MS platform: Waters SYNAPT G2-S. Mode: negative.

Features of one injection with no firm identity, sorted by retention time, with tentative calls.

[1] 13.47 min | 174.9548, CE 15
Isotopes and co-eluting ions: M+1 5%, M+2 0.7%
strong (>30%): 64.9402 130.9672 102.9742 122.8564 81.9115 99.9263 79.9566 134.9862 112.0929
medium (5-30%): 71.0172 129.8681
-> Reads as inorganic or metal-containing ion. This scan alone may not settle the call.

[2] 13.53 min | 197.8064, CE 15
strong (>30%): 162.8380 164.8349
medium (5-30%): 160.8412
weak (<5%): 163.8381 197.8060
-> Reads as inorganic or metal-containing ion.

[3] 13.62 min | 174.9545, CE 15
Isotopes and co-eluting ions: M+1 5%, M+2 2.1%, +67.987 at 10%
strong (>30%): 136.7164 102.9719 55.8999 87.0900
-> Reads as inorganic or metal-containing ion. This scan alone may not settle the call.

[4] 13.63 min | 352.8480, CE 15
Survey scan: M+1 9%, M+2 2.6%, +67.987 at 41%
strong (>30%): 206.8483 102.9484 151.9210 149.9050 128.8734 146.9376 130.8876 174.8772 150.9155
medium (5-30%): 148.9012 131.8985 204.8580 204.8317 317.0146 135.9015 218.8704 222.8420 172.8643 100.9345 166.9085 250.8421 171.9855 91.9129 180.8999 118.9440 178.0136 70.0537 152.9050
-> Reads as inorganic or metal-containing ion.

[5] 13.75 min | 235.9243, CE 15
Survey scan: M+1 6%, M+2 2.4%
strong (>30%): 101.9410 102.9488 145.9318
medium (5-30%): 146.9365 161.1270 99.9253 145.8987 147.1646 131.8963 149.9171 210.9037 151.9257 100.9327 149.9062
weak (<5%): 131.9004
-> Reads as inorganic or metal-containing ion.

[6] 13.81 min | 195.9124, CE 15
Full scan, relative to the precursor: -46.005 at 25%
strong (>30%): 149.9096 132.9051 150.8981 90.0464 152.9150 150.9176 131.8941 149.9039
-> Ion formula C5HCl3NO-; adduct and structure open. This scan alone may not settle the call. Some main peaks are unassigned, so the spectrum may be mixed.

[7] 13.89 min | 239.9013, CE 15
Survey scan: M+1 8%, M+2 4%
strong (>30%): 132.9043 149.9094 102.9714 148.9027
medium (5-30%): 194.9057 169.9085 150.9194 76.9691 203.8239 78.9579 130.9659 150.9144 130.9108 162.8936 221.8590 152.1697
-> Reads as inorganic or metal-containing ion. This scan alone may not settle the call.

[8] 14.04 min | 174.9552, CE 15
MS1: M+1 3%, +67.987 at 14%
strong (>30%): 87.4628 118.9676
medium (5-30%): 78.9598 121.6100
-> Reads as inorganic or metal-containing ion. This scan alone may not settle the call.

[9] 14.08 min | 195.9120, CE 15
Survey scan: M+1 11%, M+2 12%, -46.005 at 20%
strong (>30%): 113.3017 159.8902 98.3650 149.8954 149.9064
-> Ion formula C5HCl3NO-; adduct and structure open. This scan alone may not settle the call. Some main peaks are unassigned, so the spectrum may be mixed.

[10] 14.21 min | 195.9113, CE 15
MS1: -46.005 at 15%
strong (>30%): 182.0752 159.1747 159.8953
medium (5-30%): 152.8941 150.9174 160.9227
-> Tentative composition C5HCl3NO-. This scan alone may not settle the call. Some main peaks are unassigned, so the spectrum may be mixed.

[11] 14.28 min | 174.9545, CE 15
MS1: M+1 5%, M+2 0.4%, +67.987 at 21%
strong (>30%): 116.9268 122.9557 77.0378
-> Reads as calcium adduct ion (CaC3H3O6-). This scan alone may not settle the call.

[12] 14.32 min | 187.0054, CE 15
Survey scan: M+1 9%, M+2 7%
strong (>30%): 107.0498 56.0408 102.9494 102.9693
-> Tentative composition C7H7O4S-. This scan alone may not settle the call. Some main peaks are unassigned, so the spectrum may be mixed.

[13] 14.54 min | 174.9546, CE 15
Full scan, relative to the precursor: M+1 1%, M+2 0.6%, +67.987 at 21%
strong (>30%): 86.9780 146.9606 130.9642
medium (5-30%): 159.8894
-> Reads as inorganic or metal-containing ion.

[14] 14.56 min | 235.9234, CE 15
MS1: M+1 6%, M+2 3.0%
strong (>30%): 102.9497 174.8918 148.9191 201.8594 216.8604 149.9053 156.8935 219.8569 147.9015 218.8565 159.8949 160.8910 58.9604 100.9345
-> Reads as inorganic or metal-containing ion. This scan alone may not settle the call.

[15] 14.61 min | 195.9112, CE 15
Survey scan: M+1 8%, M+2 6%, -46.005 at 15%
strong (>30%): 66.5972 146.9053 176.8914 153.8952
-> Reads as inorganic or metal-containing ion. This scan alone may not settle the call.

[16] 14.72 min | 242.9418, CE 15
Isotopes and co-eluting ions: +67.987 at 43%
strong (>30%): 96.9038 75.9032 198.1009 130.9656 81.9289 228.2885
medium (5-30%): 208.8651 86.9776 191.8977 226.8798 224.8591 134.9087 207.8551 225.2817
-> Reads as inorganic or metal-containing ion. This scan alone may not settle the call.

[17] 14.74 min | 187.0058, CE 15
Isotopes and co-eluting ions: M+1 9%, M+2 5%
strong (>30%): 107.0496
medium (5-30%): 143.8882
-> Likely formula C7H8O4S ([M-H]-, ion C7H7O4S-). This scan alone may not settle the call.
Fragment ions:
- 107.0496 C7H7O-
Candidates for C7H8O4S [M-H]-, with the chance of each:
- (3-methylphenyl) hydrogen sulfate, Cc1cccc(OS(=O)(=O)O)c1 6%
- p-Cresol sulfate, Cc1ccc(OS(=O)(=O)O)cc1 4%
- o-cresol sulfate, Cc1ccccc1OS(=O)(=O)O 3%
- something else 87%

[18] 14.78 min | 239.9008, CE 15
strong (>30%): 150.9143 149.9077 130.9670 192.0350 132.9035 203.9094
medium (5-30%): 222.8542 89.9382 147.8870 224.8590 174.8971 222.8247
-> Reads as inorganic or metal-containing ion. This scan alone may not settle the call.

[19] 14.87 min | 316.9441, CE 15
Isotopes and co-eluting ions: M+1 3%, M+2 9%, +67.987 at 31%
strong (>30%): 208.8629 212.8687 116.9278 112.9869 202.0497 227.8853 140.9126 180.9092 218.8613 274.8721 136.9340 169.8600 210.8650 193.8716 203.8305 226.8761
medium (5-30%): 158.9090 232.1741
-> Reads as inorganic or metal-containing ion. This scan alone may not settle the call.
